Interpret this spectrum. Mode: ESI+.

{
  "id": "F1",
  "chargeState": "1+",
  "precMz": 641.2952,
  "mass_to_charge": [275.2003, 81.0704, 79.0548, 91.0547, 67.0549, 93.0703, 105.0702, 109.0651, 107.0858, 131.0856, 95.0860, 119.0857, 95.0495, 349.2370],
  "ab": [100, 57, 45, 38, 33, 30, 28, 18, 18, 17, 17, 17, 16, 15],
  "ion": ["C16H25N3O+•", "C6H9+", "C6H7+", "C7H7+", "C5H7+", "C7H9+", "C8H9+", "C7H9O+", "C8H11+", "C10H11+", "C7H11+", "C9H11+", "C6H7O+", "C19H31N3O3+•"]
}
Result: Ion C36H41N4O7+, likely [M+H]+ of C36H40N4O7; structure open. Likely class: Tetrapyrroles and derivatives. A better scan would help confirm this. (p = 0.84). RT 1017 s.

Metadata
Organism: Arabidopsis thaliana
MS platform: Q Exactive
Study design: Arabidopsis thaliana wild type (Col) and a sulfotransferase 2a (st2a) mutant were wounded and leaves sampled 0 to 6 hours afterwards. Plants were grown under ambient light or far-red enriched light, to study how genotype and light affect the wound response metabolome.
This injection: material: leaves; treatment: wounding; extract: methanol-water (1:1); time: 3 h after wounding; setting: ambient light; genotype: sulfotransferase 2a mutant; method: C18 reverse phase, positive ESI, Q Exactive
Title: Athaliana WT mutant 0-6h positive mode
